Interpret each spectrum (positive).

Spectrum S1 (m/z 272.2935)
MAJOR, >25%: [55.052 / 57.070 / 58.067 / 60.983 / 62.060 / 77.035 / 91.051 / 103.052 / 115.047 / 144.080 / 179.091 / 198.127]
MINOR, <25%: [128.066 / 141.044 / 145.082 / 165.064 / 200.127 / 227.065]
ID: Ion formula probably C17H38NO+. A better scan would help confirm this. Some main peaks are unassigned, so the spectrum may be mixed. RT 135 s.

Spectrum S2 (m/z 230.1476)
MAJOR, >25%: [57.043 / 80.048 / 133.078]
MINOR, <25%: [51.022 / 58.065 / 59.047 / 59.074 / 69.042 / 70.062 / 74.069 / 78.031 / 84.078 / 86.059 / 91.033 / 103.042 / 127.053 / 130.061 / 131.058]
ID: Fragments with one fitting formula: 86.059 C4H8NO+, 58.065 C3H8N+, 57.043 C2H5N2+. RT 45 s.

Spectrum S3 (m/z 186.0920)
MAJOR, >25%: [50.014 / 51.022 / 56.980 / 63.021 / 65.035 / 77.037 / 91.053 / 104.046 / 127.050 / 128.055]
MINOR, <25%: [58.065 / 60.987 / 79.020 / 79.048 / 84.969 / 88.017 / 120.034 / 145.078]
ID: Composition C12H12NO+; not identified further. A better scan would help confirm this. Some main peaks are unassigned, so the spectrum may be mixed. RT 86 s.

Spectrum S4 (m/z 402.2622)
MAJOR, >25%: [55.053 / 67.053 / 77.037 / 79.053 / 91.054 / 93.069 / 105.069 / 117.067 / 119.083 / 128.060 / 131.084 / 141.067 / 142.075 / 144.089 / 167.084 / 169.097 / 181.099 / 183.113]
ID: Fragments: 105.069 C8H9+, 91.054 C7H7+, 79.053 C6H7+, 77.037 C6H5+, 67.053 C5H7+, 55.053 C4H7+. Composition C24H36NO4+; not identified further. Some main peaks are unassigned, so the spectrum may be mixed. RT 96 s.

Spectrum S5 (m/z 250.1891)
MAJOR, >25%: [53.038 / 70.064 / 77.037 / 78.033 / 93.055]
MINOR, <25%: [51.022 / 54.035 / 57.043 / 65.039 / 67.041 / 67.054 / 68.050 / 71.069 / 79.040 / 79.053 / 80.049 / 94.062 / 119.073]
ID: Fragments with one fitting formula: 70.064 C4H8N+, 68.050 C4H6N+, 65.039 C5H5+. Candidate ion formulas, none certain: C14H24N3O+ (80% of fragment height). RT 45 s.

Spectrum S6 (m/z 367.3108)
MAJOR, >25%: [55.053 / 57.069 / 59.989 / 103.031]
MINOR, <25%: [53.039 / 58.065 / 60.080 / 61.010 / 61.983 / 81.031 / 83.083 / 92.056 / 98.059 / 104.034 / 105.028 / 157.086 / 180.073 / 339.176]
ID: Fragments with one fitting formula: 57.069 C4H9+, 55.053 C4H7+, 53.039 C4H5+. RT 180 s.

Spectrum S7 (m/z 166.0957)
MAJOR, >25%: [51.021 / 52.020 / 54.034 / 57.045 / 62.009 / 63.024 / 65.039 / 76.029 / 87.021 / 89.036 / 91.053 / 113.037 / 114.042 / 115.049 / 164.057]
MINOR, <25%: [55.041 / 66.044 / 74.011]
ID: Fragments with one fitting formula: 65.039 C5H5+, 57.045 C2H5N2+, 54.034 C3H4N+. RT 87 s.

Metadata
Source: Antarctic bacteria
Mass spectrometer: Agilent QTOF
Title: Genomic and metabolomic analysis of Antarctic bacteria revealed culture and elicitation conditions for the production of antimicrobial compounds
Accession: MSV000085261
